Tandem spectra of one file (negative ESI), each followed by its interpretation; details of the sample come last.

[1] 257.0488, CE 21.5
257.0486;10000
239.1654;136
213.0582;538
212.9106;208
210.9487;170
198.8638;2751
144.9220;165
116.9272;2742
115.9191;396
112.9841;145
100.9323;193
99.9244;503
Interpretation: Likely inorganic or metal-containing ion. Confidence 0.80. tR 1.3 min.

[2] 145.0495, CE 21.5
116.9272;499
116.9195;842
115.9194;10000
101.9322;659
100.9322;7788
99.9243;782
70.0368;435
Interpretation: Likely inorganic or metal-containing ion. Confidence 0.80. The spectrum may be mixed. tR 1.3 min.

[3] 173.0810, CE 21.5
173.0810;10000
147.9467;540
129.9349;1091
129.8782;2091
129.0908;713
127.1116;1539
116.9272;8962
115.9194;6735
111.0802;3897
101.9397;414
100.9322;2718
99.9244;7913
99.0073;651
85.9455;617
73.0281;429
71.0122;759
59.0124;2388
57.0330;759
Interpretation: Likely inorganic or metal-containing ion. Confidence 0.80. The spectrum may be mixed. tR 1.4 min.

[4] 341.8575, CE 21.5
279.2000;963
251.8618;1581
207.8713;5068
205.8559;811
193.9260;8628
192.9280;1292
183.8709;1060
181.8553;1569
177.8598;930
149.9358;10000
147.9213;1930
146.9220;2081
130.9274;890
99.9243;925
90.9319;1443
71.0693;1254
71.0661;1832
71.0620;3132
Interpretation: Likely inorganic or metal-containing ion. Confidence 0.80. tR 1.4 min.

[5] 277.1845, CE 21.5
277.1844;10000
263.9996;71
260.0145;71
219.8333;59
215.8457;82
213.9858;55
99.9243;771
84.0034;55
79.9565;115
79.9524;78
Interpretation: Ion formula probably C14H29O3S-. A better scan would help confirm this. tR 1.4 min.

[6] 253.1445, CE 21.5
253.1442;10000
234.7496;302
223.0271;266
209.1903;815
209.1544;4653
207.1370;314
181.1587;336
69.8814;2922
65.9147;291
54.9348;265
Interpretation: Ion formula C14H21O4-; adduct and structure open. A better scan would help confirm this. Confidence 0.93. tR 1.4 min.
Peak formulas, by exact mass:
253.1442: C14H21O4- (precursor)
209.1544: C13H21O2- loss of CO2

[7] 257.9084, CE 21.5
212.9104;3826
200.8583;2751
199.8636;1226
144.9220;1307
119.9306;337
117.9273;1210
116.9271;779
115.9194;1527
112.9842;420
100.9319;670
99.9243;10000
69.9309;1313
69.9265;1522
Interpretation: Likely inorganic or metal-containing ion. Confidence 0.80. tR 1.4 min.

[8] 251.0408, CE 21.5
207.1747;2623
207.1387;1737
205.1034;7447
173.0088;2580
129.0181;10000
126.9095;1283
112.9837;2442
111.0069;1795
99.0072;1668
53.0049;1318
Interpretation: Ion formula C8H11O9-; adduct and structure open. The spectrum may be mixed. tR 1.4 min.

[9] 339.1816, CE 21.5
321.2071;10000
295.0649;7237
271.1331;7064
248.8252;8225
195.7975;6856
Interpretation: Ion formula probably C18H27O6-. tR 1.4 min.

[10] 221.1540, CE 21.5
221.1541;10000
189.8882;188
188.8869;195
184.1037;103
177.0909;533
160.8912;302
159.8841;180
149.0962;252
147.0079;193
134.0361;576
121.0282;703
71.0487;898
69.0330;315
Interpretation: Ion formula probably C14H21O2-. Possibly formed in the source. The spectrum may be mixed. tR 1.4 min.

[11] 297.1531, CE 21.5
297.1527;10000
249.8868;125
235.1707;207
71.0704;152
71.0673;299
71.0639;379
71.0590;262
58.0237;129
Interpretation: Ion formula probably C16H25O3S-. A better scan would help confirm this. tR 1.4 min.

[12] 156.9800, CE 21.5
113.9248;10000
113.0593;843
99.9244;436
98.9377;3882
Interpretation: Likely inorganic or metal-containing ion. Confidence 0.80. tR 1.4 min.

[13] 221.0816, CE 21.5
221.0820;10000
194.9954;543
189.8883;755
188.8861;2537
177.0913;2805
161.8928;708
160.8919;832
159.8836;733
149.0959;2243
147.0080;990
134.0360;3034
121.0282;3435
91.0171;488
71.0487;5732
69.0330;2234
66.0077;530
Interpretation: [M-H]- of C12H14O4; best candidate, uncertain: Monobutyl phthalate, CCCCOC(=O)c1ccccc1C(=O)O. tR 1.4 min.

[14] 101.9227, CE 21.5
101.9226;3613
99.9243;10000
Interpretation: Likely inorganic or metal-containing ion. A better scan would help confirm this. Confidence 0.78. The spectrum may be mixed. tR 1.4 min.

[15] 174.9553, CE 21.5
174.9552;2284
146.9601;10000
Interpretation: Likely inorganic or metal-containing ion. Confidence 0.80. tR 1.4 min.

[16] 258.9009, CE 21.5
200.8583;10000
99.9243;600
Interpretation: Likely inorganic or metal-containing ion. A better scan would help confirm this. Confidence 0.78. tR 1.4 min.

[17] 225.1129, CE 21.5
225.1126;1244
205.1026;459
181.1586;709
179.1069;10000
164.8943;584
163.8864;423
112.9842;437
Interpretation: Ion formula probably C12H17O4-. A better scan would help confirm this. Confidence 0.83. tR 1.4 min.
Peak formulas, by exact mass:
225.1126: C12H17O4- (precursor)
179.1069: C11H15O2- loss of CH2O2

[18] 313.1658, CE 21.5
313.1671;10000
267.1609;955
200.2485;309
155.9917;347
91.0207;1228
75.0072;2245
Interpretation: Ion formula probably C16H25O6-. tR 1.4 min.

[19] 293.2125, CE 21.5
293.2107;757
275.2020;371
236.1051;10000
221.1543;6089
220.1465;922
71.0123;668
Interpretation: Ion formula C18H29O3-; adduct and structure open. A better scan would help confirm this. The spectrum may be mixed. tR 1.4 min.

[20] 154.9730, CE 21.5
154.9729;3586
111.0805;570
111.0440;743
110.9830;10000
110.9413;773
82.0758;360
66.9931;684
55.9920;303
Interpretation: Likely inorganic or metal-containing ion. Confidence 0.80. tR 1.4 min.

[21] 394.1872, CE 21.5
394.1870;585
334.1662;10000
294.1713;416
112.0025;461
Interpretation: Ion formula probably C20H28NO7-. Confidence 0.78. tR 1.4 min.
Peak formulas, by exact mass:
394.1870: C20H28NO7- (precursor)
334.1662: C18H24NO5- loss of C2H4O2
294.1713: C16H24NO4-

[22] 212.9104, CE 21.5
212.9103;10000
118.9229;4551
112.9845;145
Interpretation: Likely inorganic or metal-containing ion. Confidence 0.80. tR 1.4 min.

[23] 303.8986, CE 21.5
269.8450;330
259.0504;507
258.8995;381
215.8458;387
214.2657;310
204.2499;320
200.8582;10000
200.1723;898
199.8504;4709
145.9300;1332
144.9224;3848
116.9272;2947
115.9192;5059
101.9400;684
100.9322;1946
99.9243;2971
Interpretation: Likely inorganic or metal-containing ion. Confidence 0.80. tR 1.4 min.

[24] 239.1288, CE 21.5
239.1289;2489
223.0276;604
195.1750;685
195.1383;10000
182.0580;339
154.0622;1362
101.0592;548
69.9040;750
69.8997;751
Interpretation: Ion C13H19O4-, likely [M-H]- of C13H20O4; structure open. A better scan would help confirm this. Confidence 0.78. tR 1.5 min.
Peak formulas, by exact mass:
239.1289: C13H19O4- (precursor)
195.1383: C12H19O2- loss of CO2

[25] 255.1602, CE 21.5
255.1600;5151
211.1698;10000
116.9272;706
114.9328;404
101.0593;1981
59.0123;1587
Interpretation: Ion C14H23O4-, likely [M-H]- of C14H24O4; structure open. Confidence 0.76. tR 1.5 min.
Peak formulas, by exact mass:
255.1600: C14H23O4- (precursor)
211.1698: C13H23O2- loss of CO2

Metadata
Organism or sample type: Solanum lycopersicum
Instrument: Thermo Q Exactive Plus Orbitrap
This injection: method: C30 reversed phase, negative mode; extract: isopropanol/chloroform/methanol lipid extraction; treatment: control (no waterlogging); strain: Moneymaker; material: roots; chromatography: Reversed phase; Thermo Accucore C30 (150 x 2.1mm,2.6um)
Data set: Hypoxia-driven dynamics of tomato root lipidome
